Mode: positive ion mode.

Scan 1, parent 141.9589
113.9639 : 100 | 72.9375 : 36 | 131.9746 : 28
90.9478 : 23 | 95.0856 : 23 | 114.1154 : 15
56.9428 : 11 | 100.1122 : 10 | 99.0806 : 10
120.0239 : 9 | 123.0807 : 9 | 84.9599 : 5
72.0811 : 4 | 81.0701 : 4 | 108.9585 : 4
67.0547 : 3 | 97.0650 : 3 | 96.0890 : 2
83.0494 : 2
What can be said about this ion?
Reads as inorganic or metal-containing ion. It comes off at 1.2 min.

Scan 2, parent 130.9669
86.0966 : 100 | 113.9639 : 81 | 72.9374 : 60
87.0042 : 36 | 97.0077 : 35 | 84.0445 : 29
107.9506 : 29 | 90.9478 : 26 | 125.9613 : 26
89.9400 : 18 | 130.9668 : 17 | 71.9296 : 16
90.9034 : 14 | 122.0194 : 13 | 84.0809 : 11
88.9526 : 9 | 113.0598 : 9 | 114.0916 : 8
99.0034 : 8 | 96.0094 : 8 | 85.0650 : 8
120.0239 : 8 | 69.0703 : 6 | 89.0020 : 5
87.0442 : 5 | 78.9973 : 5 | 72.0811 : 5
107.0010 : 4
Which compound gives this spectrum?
Reads as iron adduct ion (FeC2H5NO2+). It comes off at 1.2 min.

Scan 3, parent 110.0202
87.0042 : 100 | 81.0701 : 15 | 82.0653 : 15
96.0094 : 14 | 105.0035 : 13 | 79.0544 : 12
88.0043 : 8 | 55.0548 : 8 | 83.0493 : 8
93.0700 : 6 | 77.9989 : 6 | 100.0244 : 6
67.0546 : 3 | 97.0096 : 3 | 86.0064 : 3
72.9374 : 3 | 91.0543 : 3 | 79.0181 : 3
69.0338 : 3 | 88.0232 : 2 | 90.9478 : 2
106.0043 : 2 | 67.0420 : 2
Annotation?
Reads as magnesium adduct ion (MgC2H4N3O+). It comes off at 1.3 min.

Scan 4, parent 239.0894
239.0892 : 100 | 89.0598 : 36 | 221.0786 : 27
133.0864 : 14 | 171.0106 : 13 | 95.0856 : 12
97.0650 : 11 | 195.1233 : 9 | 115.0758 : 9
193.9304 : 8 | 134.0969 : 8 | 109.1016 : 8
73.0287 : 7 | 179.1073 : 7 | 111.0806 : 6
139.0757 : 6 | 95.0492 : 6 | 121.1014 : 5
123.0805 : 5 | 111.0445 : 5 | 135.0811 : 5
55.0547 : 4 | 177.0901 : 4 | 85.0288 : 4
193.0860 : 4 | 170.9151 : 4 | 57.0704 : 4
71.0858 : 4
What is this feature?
Ion formula probably C10H16NaO5+. This scan alone may not settle the call. It comes off at 1.2 min.
Assigned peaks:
- 239.0892 C10H16NaO5+ (precursor)
- 221.0786 C10H14NaO4+ loss of H2O
- 139.0757 C8H11O2+
- 135.0811 C9H11O+
- 133.0864 C6H13O3+
- 115.0758 C6H11O2+
- 111.0806 C7H11O+
- 111.0445 C6H7O2+
- 109.1016 C8H13+
- 97.0650 C6H9O+
- 95.0856 C7H11+
- 95.0492 C6H7O+
- 89.0598 C4H9O2+
- 85.0288 C4H5O2+
- 73.0287 C3H5O2+
- 71.0858 C5H11+
- 57.0704 C4H9+
- 55.0547 C4H7+

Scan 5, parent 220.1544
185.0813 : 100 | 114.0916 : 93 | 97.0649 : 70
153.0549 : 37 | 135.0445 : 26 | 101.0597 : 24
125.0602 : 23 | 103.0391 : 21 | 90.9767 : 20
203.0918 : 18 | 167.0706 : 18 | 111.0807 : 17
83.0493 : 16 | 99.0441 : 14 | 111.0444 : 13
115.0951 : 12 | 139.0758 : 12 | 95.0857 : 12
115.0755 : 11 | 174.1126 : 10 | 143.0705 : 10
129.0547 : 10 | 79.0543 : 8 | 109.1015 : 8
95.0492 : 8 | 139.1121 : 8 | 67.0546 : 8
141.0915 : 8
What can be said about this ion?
Ion formula probably C10H22NO4+. It comes off at 1.2 min.
Assigned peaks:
- 174.1126 C8H16NO3+ loss of C2H6O
- 143.0705 C7H11O3+ loss of C3H11NO
- 141.0915 C8H13O2+ loss of C2H9NO2
- 139.1121 C9H15O+ loss of CH7NO3
- 139.0758 C8H11O2+ loss of C2H11NO2
- 125.0602 C7H9O2+ loss of C3H13NO2
- 115.0755 C6H11O2+
- 114.0916 C6H12NO+
- 111.0807 C7H11O+
- 111.0444 C6H7O2+
- 109.1015 C8H13+
- 103.0391 C4H7O3+
- 101.0597 C5H9O2+
- 99.0441 C5H7O2+
- 97.0649 C6H9O+
- 95.0857 C7H11+
- 95.0492 C6H7O+
- 83.0493 C5H7O+
- 79.0543 C6H7+
- 67.0546 C5H7+

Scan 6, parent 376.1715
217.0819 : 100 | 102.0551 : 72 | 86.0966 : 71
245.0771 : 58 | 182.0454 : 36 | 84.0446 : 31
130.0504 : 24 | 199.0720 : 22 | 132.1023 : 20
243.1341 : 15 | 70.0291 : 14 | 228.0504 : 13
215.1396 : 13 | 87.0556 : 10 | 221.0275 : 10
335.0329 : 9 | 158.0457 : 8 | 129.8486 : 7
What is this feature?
Tentatively Asp-Glu-Leu, CC(C)CC(NC(=O)C(CCC(=O)O)NC(=O)C(N)CC(=O)O)C(=O)O or a related isomer (C15H25N3O8, [M+H]+). It comes off at 1.2 min.
Chance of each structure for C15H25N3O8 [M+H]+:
- 0.09 Asp-Glu-Ile, CCC(C)C(NC(=O)C(CCC(=O)O)NC(=O)C(N)CC(=O)O)C(=O)O
- 0.08 Asp-Glu-Leu, CC(C)CC(NC(=O)C(CCC(=O)O)NC(=O)C(N)CC(=O)O)C(=O)O
- 0.83 not listed
Assigned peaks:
- 245.0771 C9H13N2O6+
- 243.1341 C11H19N2O4+
- 228.0504 C9H10NO6+
- 217.0819 C8H13N2O5+
- 215.1396 C10H19N2O3+
- 199.0720 C8H11N2O4+
- 182.0454 C8H8NO4+
- 158.0457 C6H8NO4+
- 132.1023 C6H14NO2+
- 130.0504 C5H8NO3+
- 102.0551 C4H8NO2+
- 87.0556 C3H7N2O+
- 86.0966 C5H12N+
- 84.0446 C4H6NO+
- 70.0291 C3H4NO+

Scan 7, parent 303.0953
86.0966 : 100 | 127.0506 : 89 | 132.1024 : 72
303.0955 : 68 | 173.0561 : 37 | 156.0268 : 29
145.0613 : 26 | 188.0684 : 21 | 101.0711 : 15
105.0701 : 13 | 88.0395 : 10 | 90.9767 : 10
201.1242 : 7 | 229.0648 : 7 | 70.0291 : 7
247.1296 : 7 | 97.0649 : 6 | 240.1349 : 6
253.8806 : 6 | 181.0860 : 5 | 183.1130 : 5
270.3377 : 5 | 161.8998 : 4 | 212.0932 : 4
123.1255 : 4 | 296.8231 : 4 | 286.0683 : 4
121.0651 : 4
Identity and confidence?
Tentatively Asp-Phe, NC(CC(=O)O)C(=O)NC(Cc1ccccc1)C(=O)O or a related isomer (C13H16N2O5, [M+Na]+). It comes off at 1.2 min.
Chance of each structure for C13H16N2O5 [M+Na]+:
- 0.64 Asp-Phe, NC(CC(=O)O)C(=O)NC(Cc1ccccc1)C(=O)O
- 0.04 H-phe-asp-oh, NC(Cc1ccccc1)C(=O)NC(CC(=O)O)C(=O)O
- 0.32 not listed
Assigned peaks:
- 303.0955 C13H16N2NaO5+ (precursor)
- 286.0683 C13H13NNaO5+ loss of NH3
- 212.0932 C10H14NO4+ loss of C3H2NNaO
- 188.0684 C9H11NNaO2+
- 183.1130 C9H15N2O2+
- 181.0860 C10H13O3+
- 173.0561 C6H9N2O4+
- 156.0268 C4H7NNaO4+
- 145.0613 C5H9N2O3+
- 127.0506 C5H7N2O2+
- 121.0651 C8H9O+
- 105.0701 C8H9+
- 101.0711 C4H9N2O+
- 97.0649 C6H9O+
- 88.0395 C3H6NO2+
- 86.0966 C5H12N+
- 70.0291 C3H4NO+

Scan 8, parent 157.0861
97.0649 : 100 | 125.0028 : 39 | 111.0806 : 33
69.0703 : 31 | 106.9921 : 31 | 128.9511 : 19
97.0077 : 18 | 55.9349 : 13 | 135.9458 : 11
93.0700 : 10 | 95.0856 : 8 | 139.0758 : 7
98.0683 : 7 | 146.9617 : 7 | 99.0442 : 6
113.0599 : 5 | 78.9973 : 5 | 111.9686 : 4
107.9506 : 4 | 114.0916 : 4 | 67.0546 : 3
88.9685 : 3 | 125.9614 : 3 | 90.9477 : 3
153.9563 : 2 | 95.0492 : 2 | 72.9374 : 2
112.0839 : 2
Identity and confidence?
Likely formula C8H12O3 ([M+H]+, ion C8H13O3+). It comes off at 1.3 min.
Assigned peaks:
- 139.0758 C8H11O2+ loss of H2O
- 113.0599 C6H9O2+ loss of C2H4O
- 111.0806 C7H11O+ loss of CH2O2
- 99.0442 C5H7O2+ loss of C3H6O
- 97.0649 C6H9O+ loss of C2H4O2
- 95.0856 C7H11+ loss of CH2O3
- 93.0700 C7H9+ loss of CH2O2 + H2O
- 69.0703 C5H9+ loss of C3H4O3

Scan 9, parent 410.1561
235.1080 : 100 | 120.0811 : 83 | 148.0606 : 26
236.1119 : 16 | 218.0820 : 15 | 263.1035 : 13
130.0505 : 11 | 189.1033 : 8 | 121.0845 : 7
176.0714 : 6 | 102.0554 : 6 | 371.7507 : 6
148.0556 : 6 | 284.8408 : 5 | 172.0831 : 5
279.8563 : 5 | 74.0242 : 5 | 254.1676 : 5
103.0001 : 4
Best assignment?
Tentatively Asp-Phe-Glu, NC(CC(=O)O)C(=O)NC(Cc1ccccc1)C(=O)NC(CCC(=O)O)C(=O)O or a related isomer (C18H23N3O8, [M+H]+). It comes off at 1.3 min.
Chance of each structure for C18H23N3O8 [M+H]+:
- 0.60 Asp-Phe-Glu, NC(CC(=O)O)C(=O)NC(Cc1ccccc1)C(=O)NC(CCC(=O)O)C(=O)O
- 0.08 Phe-Asp-Glu, NC(Cc1ccccc1)C(=O)NC(CC(=O)O)C(=O)NC(CCC(=O)O)C(=O)O
- 0.32 not listed
Assigned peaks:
- 263.1035 C13H15N2O4+
- 235.1080 C12H15N2O3+
- 218.0820 C12H12NO3+
- 189.1033 C11H13N2O+
- 176.0714 C10H10NO2+
- 148.0606 C5H10NO4+
- 130.0505 C5H8NO3+
- 120.0811 C8H10N+
- 102.0554 C4H8NO2+
- 74.0242 C2H4NO2+

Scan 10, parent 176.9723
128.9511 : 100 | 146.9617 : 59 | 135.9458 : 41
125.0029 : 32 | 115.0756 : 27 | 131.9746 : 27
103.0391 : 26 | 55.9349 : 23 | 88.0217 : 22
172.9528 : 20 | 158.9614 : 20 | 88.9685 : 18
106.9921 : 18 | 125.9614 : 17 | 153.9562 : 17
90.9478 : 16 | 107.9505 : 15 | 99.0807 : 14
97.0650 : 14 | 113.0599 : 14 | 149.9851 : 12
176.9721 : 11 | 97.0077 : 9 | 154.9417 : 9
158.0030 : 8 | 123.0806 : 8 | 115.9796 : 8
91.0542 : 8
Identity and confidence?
Reads as inorganic or metal-containing ion. It comes off at 1.2 min.

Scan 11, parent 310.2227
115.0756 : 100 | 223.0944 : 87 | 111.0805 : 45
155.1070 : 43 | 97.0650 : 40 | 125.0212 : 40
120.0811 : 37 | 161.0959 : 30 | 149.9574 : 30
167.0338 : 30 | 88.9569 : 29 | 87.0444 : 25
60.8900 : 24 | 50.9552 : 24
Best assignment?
Low-mass fragments fit 97.0650 C6H9O+, 87.0444 C4H7O2+. It comes off at 1.2 min.

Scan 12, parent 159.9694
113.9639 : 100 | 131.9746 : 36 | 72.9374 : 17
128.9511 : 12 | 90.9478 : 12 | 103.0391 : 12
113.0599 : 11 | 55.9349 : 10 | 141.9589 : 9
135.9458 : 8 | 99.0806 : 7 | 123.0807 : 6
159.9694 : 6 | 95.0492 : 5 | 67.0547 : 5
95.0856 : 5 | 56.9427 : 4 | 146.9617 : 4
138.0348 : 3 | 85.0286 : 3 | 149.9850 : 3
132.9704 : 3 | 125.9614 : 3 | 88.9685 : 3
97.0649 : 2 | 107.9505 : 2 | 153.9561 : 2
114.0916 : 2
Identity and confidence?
Reads as inorganic or metal-containing ion. It comes off at 1.2 min.

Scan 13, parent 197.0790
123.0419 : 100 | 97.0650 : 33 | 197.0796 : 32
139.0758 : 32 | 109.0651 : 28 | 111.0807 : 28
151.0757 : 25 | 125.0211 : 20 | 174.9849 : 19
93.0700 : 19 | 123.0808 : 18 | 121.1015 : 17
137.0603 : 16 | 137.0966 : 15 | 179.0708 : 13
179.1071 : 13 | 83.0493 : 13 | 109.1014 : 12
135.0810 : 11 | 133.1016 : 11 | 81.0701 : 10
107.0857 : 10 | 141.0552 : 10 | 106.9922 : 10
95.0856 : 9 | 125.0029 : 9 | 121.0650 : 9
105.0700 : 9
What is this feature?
Ion formula probably C8H14NaO4+. The call may need more than this one scan. It comes off at 1.2 min.
Assigned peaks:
- 197.0796 C8H14NaO4+ (precursor)
- 141.0552 C7H9O3+ loss of CH5NaO
- 139.0758 C8H11O2+ loss of H3NaO2
- 137.0603 C8H9O2+ loss of H5NaO2
- 125.0211 C4H6NaO3+ loss of C4H8O
- 123.0419 C5H8NaO2+ loss of C3H6O2
- 121.0650 C8H9O+ loss of H5NaO3
- 111.0807 C7H11O+ loss of CH3NaO3
- 109.0651 C7H9O+ loss of CH5NaO3
- 105.0700 C8H9+ loss of H5NaO4
- 97.0650 C6H9O+
- 95.0856 C7H11+
- 93.0700 C7H9+
- 83.0493 C5H7O+
- 81.0701 C6H9+

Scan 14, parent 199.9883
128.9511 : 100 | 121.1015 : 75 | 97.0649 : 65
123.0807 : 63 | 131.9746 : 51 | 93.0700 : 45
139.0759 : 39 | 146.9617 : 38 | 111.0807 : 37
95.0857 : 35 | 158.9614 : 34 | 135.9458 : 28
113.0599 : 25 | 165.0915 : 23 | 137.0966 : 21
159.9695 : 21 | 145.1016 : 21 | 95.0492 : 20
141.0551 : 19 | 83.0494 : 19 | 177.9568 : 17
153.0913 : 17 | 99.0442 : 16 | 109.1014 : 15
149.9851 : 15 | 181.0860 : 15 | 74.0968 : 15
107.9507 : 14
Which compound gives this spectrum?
Reads as iron adduct ion (FeC5H8N2O3+). It comes off at 1.2 min.

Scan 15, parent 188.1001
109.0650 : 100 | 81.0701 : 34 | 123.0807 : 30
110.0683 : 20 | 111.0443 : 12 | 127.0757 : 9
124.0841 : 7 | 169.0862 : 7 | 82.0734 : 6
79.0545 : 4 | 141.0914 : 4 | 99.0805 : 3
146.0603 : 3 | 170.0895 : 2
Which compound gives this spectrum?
Likely formula C9H14O4 ([M+H]+, ion C9H15O4+). What was isolated is the M+1 isotope of that ion. It comes off at 1.2 min.

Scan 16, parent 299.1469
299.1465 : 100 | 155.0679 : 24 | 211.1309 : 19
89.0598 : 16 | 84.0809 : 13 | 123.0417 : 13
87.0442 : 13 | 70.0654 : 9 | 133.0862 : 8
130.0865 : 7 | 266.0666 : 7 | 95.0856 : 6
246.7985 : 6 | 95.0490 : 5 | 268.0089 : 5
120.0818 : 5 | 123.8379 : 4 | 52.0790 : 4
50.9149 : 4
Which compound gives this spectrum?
Low-mass fragments fit 133.0862 C6H13O3+, 130.0865 C6H12NO2+, 95.0856 C7H11+, 95.0490 C6H7O+, 89.0598 C4H9O2+, 87.0442 C4H7O2+, 84.0809 C5H10N+, 70.0654 C4H8N+. Often a marker: 133.0862 (polyethylene glycol unit), 89.0598 (polyethylene glycol unit), 84.0809 (lysine or pipecolate immonium); isomers are possible. It comes off at 1.3 min.

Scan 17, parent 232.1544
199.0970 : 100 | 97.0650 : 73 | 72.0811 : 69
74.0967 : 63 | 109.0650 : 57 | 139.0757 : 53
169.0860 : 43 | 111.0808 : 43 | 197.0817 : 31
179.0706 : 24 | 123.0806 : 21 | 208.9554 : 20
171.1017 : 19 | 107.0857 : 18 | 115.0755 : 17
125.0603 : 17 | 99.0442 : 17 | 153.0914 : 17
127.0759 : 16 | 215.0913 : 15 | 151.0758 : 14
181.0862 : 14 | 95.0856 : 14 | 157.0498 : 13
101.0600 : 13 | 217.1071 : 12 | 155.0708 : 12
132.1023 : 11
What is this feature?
Ion formula probably C11H22NO4+. It comes off at 1.2 min.
Assigned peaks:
- 171.1017 C9H15O3+ loss of C2H7NO
- 169.0860 C9H13O3+ loss of C2H9NO
- 155.0708 C8H11O3+ loss of C3H11NO
- 153.0914 C9H13O2+ loss of C2H9NO2
- 151.0758 C9H11O2+ loss of C2H11NO2
- 139.0757 C8H11O2+ loss of C3H11NO2
- 127.0759 C7H11O2+
- 125.0603 C7H9O2+
- 115.0755 C6H11O2+
- 111.0808 C7H11O+
- 109.0650 C7H9O+
- 107.0857 C8H11+
- 101.0600 C5H9O2+
- 99.0442 C5H7O2+
- 97.0650 C6H9O+
- 95.0856 C7H11+

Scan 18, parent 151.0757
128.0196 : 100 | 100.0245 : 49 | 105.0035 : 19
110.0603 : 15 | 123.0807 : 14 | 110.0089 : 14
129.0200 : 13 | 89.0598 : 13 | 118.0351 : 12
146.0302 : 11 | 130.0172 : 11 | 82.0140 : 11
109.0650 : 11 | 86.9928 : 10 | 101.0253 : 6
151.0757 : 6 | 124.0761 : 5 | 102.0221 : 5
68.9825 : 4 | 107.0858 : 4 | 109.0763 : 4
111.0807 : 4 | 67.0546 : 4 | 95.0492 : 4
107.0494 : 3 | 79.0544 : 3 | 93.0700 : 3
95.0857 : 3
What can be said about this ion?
Ion formula probably C9H11O2+. This scan alone may not settle the call. Some main peaks are unassigned, so the spectrum may be mixed. It comes off at 1.2 min.

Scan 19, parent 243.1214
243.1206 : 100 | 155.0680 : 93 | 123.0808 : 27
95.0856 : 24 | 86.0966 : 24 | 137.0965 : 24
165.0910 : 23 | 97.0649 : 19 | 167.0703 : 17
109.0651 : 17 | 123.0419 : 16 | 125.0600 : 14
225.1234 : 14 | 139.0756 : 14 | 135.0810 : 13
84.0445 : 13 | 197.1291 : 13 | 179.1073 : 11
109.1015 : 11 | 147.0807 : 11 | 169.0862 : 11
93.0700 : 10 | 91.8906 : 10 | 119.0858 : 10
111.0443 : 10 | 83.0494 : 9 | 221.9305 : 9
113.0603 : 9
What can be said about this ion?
Low-mass fragments fit 135.0810 C9H11O+, 125.0600 C7H9O2+, 119.0858 C9H11+, 113.0603 C6H9O2+, 111.0443 C6H7O2+, 109.1015 C8H13+, 109.0651 C7H9O+, 97.0649 C6H9O+, 95.0856 C7H11+, 93.0700 C7H9+, 86.0966 C5H12N+, 84.0445 C4H6NO+, 83.0494 C5H7O+. Often a marker: 86.0966 (leucine or isoleucine immonium); isomers are possible. It comes off at 1.2 min.

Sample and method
Species: Mus musculus
Acquired on: Q Exactive
This injection: material: feces; treatment: mono-colonized with Bacteroides fragilis
Title: Mono-Colonized GF Reporter Mice
